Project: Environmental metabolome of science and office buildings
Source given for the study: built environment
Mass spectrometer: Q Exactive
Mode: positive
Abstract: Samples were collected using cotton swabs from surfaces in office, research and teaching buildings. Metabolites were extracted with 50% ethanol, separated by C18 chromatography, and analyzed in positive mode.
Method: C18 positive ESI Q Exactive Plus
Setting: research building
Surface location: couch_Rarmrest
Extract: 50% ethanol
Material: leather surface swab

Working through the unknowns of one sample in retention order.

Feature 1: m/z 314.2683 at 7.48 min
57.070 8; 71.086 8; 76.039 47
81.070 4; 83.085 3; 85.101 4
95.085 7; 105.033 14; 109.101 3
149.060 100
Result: [M+H]+ of C18H35NO3; probably N-palmitoylglycine, CCCCCCCCCCCCCCCC(=O)NCC(=O)O or a near isomer.

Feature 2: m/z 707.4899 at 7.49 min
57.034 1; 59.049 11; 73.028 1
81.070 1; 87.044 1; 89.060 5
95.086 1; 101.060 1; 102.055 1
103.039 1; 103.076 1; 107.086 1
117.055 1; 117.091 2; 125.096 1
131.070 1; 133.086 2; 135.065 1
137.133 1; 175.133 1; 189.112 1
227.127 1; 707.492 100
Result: By mass alone: 135.065 C5H11O4+, 133.086 C6H13O3+, 131.070 C6H11O3+, 125.096 C8H13O+, 117.091 C6H13O2+, 117.055 C5H9O3+, 103.076 C5H11O2+, 102.055 C4H8NO2+, 101.060 C5H9O2+, 95.086 C7H11+, 89.060 C4H9O2+, 87.044 C4H7O2+, 81.070 C6H9+, 73.028 C3H5O2+, 59.049 C3H7O+. Often a marker: 89.060 (polyethylene glycol unit); isomers are possible. Formula: undetermined. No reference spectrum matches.

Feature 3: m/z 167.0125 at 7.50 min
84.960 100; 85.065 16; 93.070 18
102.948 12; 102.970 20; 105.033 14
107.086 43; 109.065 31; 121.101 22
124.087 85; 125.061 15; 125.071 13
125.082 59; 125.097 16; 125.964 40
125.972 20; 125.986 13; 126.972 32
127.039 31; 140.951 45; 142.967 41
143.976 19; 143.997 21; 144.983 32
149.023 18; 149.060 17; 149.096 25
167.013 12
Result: Likely inorganic or metal-containing ion. A better scan would help confirm this. Confidence 0.78.

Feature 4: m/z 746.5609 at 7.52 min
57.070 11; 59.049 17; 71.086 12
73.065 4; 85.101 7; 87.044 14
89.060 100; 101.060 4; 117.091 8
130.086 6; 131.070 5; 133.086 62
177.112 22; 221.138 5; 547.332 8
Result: Likely formula C37H76O13 ([M+NH4]+, ion C37H80NO13+). Likely class: Organooxygen compounds. Confidence 0.84.
Chance of each structure for C37H76O13 [M+NH4]+: CCCCCCCCCCCCCOCCOCCOCCOCCOCCOCCOCCOCCOCCOCCOCCOCCO, p=0.46 | CC(C)CCCCCCCCCCOCCOCCOCCOCCOCCOCCOCCOCCOCCOCCOCCOCCO, p=0.04 | none of these, p=0.50
Peak formulas, by exact mass: m/z 547.332 C24H51O13+ | m/z 221.138 C10H21O5+ | m/z 177.112 C8H17O4+ | m/z 133.086 C6H13O3+ | m/z 131.070 C6H11O3+ | m/z 117.091 C6H13O2+ | m/z 89.060 C4H9O2+ | m/z 87.044 C4H7O2+ | m/z 85.101 C6H13+ | m/z 73.065 C4H9O+ | m/z 71.086 C5H11+ | m/z 59.049 C3H7O+ | m/z 57.070 C4H9+

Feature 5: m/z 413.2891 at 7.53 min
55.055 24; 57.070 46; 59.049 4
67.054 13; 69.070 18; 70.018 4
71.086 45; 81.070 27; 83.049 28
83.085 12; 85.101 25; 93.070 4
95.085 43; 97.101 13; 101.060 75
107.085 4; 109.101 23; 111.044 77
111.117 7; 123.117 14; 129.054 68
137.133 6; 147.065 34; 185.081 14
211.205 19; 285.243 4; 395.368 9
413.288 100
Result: Tentative composition C23H41O6+.
Peak formulas, by exact mass: m/z 413.288 C23H41O6+ precursor | m/z 285.243 C17H33O3+ | m/z 211.205 C14H27O+ | m/z 185.081 C9H13O4+ | m/z 147.065 C6H11O4+ | m/z 137.133 C10H17+ | m/z 129.054 C6H9O3+ | m/z 123.117 C9H15+ | m/z 111.117 C8H15+ | m/z 111.044 C6H7O2+ | m/z 109.101 C8H13+ | m/z 107.085 C8H11+ | m/z 101.060 C5H9O2+ | m/z 97.101 C7H13+ | m/z 95.085 C7H11+ | m/z 93.070 C7H9+ | m/z 85.101 C6H13+ | m/z 83.085 C6H11+ | m/z 83.049 C5H7O+ | m/z 81.070 C6H9+ | m/z 71.086 C5H11+ | m/z 69.070 C5H9+ | m/z 67.054 C5H7+ | m/z 59.049 C3H7O+ | m/z 57.070 C4H9+ | m/z 55.055 C4H7+

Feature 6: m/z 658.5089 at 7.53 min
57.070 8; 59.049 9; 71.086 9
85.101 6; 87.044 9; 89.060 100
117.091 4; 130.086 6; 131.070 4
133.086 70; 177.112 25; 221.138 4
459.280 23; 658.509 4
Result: Likely formula C33H68O11 ([M+NH4]+, ion C33H72NO11+). Likely class: Organooxygen compounds. Confidence 0.76.
Chance of each structure for C33H68O11 [M+NH4]+: C13-Alcohol-10-ethoxylate, CCCCCCCCCCCCCOCCOCCOCCOCCOCCOCCOCCOCCOCCOCCO, p=0.23 | CCCCCCCCCCCC(C)OCCOCCOCCOCCOCCOCCOCCOCCOCCOCCO, p=0.20 | CC(C)CCCCCCCCCCOCCOCCOCCOCCOCCOCCOCCOCCOCCOCCO, p=0.05 | none of these, p=0.52
Peak formulas, by exact mass: m/z 658.509 C33H72NO11+ precursor | m/z 459.280 C20H43O11+ | m/z 221.138 C10H21O5+ | m/z 177.112 C8H17O4+ | m/z 133.086 C6H13O3+ | m/z 117.091 C6H13O2+ | m/z 89.060 C4H9O2+ | m/z 87.044 C4H7O2+ | m/z 85.101 C6H13+ | m/z 71.086 C5H11+ | m/z 59.049 C3H7O+ | m/z 57.070 C4H9+

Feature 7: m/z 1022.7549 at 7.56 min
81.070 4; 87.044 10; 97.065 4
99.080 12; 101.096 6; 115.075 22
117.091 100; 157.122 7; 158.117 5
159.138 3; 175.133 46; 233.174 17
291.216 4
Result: [M+NH4]+ of C51H104O18; best candidate, uncertain: CC(O)COC(C)COC(C)COC(C)COC(C)COC(C)COC(C)COC(C)COC(C)COC(C)COC(C)COC(C)COC(C)COC(C)COC(C)COC(C)COC(C)CO. Confidence 0.61.
Chance of each structure for C51H104O18 [M+NH4]+: CC(O)COC(C)COC(C)COC(C)COC(C)COC(C)COC(C)COC(C)COC(C)COC(C)COC(C)COC(C)COC(C)COC(C)COC(C)COC(C)COC(C)CO, p=0.61 | none of these, p=0.39
Peak formulas, by exact mass: m/z 233.174 C12H25O4+ | m/z 175.133 C9H19O3+ | m/z 158.117 C8H16NO2+ | m/z 157.122 C9H17O2+ | m/z 117.091 C6H13O2+ | m/z 115.075 C6H11O2+ | m/z 101.096 C6H13O+ | m/z 99.080 C6H11O+ | m/z 87.044 C4H7O2+

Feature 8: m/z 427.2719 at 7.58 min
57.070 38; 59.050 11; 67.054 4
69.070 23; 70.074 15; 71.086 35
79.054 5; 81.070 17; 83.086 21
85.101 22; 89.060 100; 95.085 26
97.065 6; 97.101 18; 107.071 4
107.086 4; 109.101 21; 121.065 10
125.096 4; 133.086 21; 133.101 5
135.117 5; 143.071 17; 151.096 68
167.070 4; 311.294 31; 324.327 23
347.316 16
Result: Mass differences fit SO3 to 347.316. By mass alone: 151.096 C6H15O4+, 143.071 C7H11O3+, 133.086 C6H13O3+, 109.101 C8H13+, 97.101 C7H13+, 97.065 C6H9O+, 95.085 C7H11+, 89.060 C4H9O2+, 85.101 C6H13+, 83.086 C6H11+, 81.070 C6H9+, 79.054 C6H7+, 71.086 C5H11+, 69.070 C5H9+, 59.050 C3H7O+, 57.070 C4H9+. Often a marker: 133.086 (polyethylene glycol unit), 89.060 (polyethylene glycol unit); isomers are possible. Formula: undetermined. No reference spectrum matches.

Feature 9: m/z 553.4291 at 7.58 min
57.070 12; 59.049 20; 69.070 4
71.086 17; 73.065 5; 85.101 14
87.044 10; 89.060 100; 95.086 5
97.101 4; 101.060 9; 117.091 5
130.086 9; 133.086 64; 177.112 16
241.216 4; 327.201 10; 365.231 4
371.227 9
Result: Likely formula C29H60O9 ([M+H]+, ion C29H61O9+). Likely class: Organooxygen compounds. Confidence 0.75.
Chance of each structure for C29H60O9 [M+H]+: CCCCCCCCCCCCCOCCOCCOCCOCCOCCOCCOCCOCCO, p=0.08 | CCCCCCCCCCCCOCC(C)OCCOCCOCCOCCOCCOCCOCCO, p=0.06 | none of these, p=0.86
Peak formulas, by exact mass: m/z 371.227 C16H35O9+ | m/z 327.201 C14H31O8+ | m/z 241.216 C15H29O2+ | m/z 177.112 C8H17O4+ | m/z 133.086 C6H13O3+ | m/z 117.091 C6H13O2+ | m/z 101.060 C5H9O2+ | m/z 97.101 C7H13+ | m/z 95.086 C7H11+ | m/z 89.060 C4H9O2+ | m/z 87.044 C4H7O2+ | m/z 85.101 C6H13+ | m/z 73.065 C4H9O+ | m/z 71.086 C5H11+ | m/z 69.070 C5H9+ | m/z 59.049 C3H7O+ | m/z 57.070 C4H9+

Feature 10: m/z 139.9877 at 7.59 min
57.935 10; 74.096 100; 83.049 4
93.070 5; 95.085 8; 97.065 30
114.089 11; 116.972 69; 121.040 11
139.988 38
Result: Likely inorganic or metal-containing ion. A better scan would help confirm this. Confidence 0.78.

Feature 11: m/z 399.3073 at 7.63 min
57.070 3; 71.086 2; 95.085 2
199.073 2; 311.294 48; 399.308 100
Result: Tentative composition C21H44NaO5+. A better scan would help confirm this. Confidence 0.71.
Peak formulas, by exact mass: m/z 399.308 C21H44NaO5+ precursor | m/z 311.294 C20H39O2+ loss of CH5NaO3 | m/z 57.070 C4H9+

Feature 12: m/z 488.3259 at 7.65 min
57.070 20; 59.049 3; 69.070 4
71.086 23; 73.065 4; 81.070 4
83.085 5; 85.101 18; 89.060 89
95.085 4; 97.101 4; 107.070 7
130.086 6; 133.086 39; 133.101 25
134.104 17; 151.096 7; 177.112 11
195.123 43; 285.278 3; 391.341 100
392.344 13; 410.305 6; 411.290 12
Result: [M+NH4]+ of C22H46O8S; a weak lead is CCCCCCCCCCCCCCOCCOCCOCCOCCOS(=O)(=O)O or something close to it. Confidence 0.57.
Chance of each structure for C22H46O8S [M+NH4]+: CCCCCCCCCCCCCCOCCOCCOCCOCCOS(=O)(=O)O, p=0.57 | none of these, p=0.43
Peak formulas, by exact mass: m/z 391.341 C22H47O5+ loss of H3NO3S | m/z 195.123 C8H19O5+ | m/z 177.112 C8H17O4+ | m/z 151.096 C6H15O4+ | m/z 133.101 C10H13+ | m/z 133.086 C6H13O3+ | m/z 107.070 C4H11O3+ | m/z 89.060 C4H9O2+ | m/z 85.101 C6H13+ | m/z 83.085 C6H11+ | m/z 73.065 C4H9O+ | m/z 71.086 C5H11+ | m/z 57.070 C4H9+

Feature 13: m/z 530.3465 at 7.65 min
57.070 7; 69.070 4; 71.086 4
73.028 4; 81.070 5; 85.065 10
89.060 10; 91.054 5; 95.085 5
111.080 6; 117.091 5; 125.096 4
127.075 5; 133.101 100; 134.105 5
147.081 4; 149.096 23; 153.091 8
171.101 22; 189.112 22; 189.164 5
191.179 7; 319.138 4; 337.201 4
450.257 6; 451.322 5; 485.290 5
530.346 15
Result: Likely formula C31H44O6 ([M+NH4]+, ion C31H48NO6+). Likely class: Benzene and substituted derivatives. Confidence 0.87.
Peak formulas, by exact mass: m/z 530.346 C31H48NO6+ precursor | m/z 485.290 C29H41O6+ loss of C2H7N | m/z 451.322 C30H43O3+ loss of CH5NO3 | m/z 337.201 C19H29O5+ | m/z 191.179 C14H23+ | m/z 189.164 C14H21+ | m/z 189.112 C9H17O4+ | m/z 171.101 C9H15O3+ | m/z 153.091 C9H13O2+ | m/z 149.096 C10H13O+ | m/z 133.101 C10H13+ | m/z 127.075 C7H11O2+ | m/z 117.091 C6H13O2+ | m/z 111.080 C7H11O+ | m/z 95.085 C7H11+ | m/z 91.054 C7H7+ | m/z 85.065 C5H9O+ | m/z 81.070 C6H9+ | m/z 73.028 C3H5O2+ | m/z 71.086 C5H11+ | m/z 57.070 C4H9+

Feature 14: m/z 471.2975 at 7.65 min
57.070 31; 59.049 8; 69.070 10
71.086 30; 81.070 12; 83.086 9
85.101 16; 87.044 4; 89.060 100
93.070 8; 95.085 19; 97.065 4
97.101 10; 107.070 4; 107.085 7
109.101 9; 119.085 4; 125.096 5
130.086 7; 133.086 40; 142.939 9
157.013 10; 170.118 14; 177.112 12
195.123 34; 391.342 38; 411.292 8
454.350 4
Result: Likely formula C22H46O8S ([M+H]+, ion C22H47O8S+). Confidence 0.79.
Chance of each structure for C22H46O8S [M+H]+: CCCCCCCCCCCCCCOCCOCCOCCOCCOS(=O)(=O)O, p=0.49 | none of these, p=0.51
Peak formulas, by exact mass: m/z 391.342 C22H47O5+ loss of SO3 | m/z 195.123 C8H19O5+ | m/z 177.112 C8H17O4+ | m/z 157.013 C6H5O5+ | m/z 133.086 C6H13O3+ | m/z 125.096 C8H13O+ | m/z 109.101 C8H13+ | m/z 107.085 C8H11+ | m/z 97.101 C7H13+ | m/z 97.065 C6H9O+ | m/z 95.085 C7H11+ | m/z 93.070 C7H9+ | m/z 89.060 C4H9O2+ | m/z 87.044 C4H7O2+ | m/z 85.101 C6H13+ | m/z 83.086 C6H11+ | m/z 81.070 C6H9+ | m/z 71.086 C5H11+ | m/z 69.070 C5H9+ | m/z 59.049 C3H7O+ | m/z 57.070 C4H9+

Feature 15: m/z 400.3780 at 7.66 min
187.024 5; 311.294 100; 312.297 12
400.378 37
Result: Likely formula C24H50NO3 ([M]+, ion C24H50NO3+). Confidence 0.80.
Chance of each structure for C24H50NO3 [M]+: 2-hydroxyethyl-dimethyl-(2-octadecanoyloxyethyl)azanium, CCCCCCCCCCCCCCCCCC(=O)OCC[N+](C)(C)CCO, p=0.44 | none of these, p=0.56
Peak formulas, by exact mass: m/z 400.378 C24H50NO3+ precursor | m/z 311.294 C20H39O2+ loss of C4H11NO

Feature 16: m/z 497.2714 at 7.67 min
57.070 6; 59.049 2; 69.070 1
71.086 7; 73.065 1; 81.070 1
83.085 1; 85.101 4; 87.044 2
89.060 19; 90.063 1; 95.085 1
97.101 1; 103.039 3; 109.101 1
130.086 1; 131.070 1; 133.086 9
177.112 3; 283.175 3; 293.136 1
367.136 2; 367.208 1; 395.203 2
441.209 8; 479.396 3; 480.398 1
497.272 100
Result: Likely formula C24H42O9 ([M+Na]+, ion C24H42NaO9+). Confidence 0.90.
Peak formulas, by exact mass: m/z 497.272 C24H42NaO9+ precursor | m/z 441.209 C20H34NaO9+ loss of C4H8 | m/z 395.203 C19H32NaO7+ | m/z 367.208 C18H32NaO6+ | m/z 367.136 C16H24NaO8+ | m/z 293.136 C14H22NaO5+ | m/z 283.175 C12H27O7+ | m/z 177.112 C8H17O4+ | m/z 133.086 C6H13O3+ | m/z 131.070 C6H11O3+ | m/z 109.101 C8H13+ | m/z 103.039 C4H7O3+ | m/z 97.101 C7H13+ | m/z 95.085 C7H11+ | m/z 89.060 C4H9O2+ | m/z 87.044 C4H7O2+ | m/z 85.101 C6H13+ | m/z 83.085 C6H11+ | m/z 81.070 C6H9+ | m/z 73.065 C4H9O+ | m/z 71.086 C5H11+ | m/z 69.070 C5H9+ | m/z 59.049 C3H7O+ | m/z 57.070 C4H9+

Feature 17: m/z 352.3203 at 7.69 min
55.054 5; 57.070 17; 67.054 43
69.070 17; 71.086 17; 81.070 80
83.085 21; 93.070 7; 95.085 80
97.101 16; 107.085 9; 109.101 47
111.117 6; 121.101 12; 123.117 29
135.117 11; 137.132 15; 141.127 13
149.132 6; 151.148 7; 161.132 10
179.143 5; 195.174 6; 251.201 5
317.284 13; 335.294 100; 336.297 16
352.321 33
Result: Tentatively the lipid FA 22:3 (C22H38O2, [M+NH4]+). Confidence 0.54.
Peak formulas, by exact mass: m/z 352.321 C22H42NO2+ precursor | m/z 335.294 C22H39O2+ loss of NH3 | m/z 317.284 C22H37O+ loss of H2O + NH3 | m/z 251.201 C16H27O2+ | m/z 195.174 C13H23O+ | m/z 179.143 C12H19O+ | m/z 161.132 C12H17+ | m/z 151.148 C11H19+ | m/z 149.132 C11H17+ | m/z 141.127 C9H17O+ | m/z 137.132 C10H17+ | m/z 135.117 C10H15+ | m/z 123.117 C9H15+ | m/z 121.101 C9H13+ | m/z 111.117 C8H15+ | m/z 109.101 C8H13+ | m/z 107.085 C8H11+ | m/z 97.101 C7H13+ | m/z 95.085 C7H11+ | m/z 93.070 C7H9+ | m/z 83.085 C6H11+ | m/z 81.070 C6H9+ | m/z 71.086 C5H11+ | m/z 69.070 C5H9+ | m/z 67.054 C5H7+ | m/z 57.070 C4H9+ | m/z 55.054 C4H7+

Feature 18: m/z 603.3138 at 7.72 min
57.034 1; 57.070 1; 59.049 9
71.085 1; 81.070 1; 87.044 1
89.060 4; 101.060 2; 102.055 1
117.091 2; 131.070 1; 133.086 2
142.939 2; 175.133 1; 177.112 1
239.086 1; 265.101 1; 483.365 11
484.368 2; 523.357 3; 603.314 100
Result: Tentative composition C29H43N6O8+. This spectrum alone may not be enough to confirm it. Confidence 0.60.
Chance of each structure for C29H42N6O8 [M+H]+: CC(C)C(N)C(=O)N1CCCC1C(=O)NC(Cc1ccc(O)cc1)C(=O)N1CCCC1C(=O)NC(CCC(N)=O)C(=O)O, p=0.23 | none of these, p=0.77
Peak formulas, by exact mass: m/z 603.314 C29H43N6O8+ precursor | m/z 265.101 C21H13+ | m/z 239.086 C19H11+ | m/z 175.133 C9H19O3+ | m/z 131.070 C6H11O3+ | m/z 117.091 C6H13O2+ | m/z 102.055 C4H8NO2+ | m/z 101.060 C5H9O2+ | m/z 87.044 C4H7O2+ | m/z 81.070 C6H9+ | m/z 71.085 C5H11+ | m/z 59.049 C3H7O+ | m/z 57.070 C4H9+ | m/z 57.034 C3H5O+

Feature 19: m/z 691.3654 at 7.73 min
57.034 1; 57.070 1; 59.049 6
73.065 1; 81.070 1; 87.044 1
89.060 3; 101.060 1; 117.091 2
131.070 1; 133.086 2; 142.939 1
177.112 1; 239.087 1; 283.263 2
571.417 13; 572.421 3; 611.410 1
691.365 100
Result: By mass alone: 133.086 C6H13O3+, 117.091 C6H13O2+, 101.060 C5H9O2+, 89.060 C4H9O2+, 87.044 C4H7O2+, 59.049 C3H7O+, 57.034 C3H5O+. Often a marker: 89.060 (polyethylene glycol unit); isomers are possible. Formula: undetermined. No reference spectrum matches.
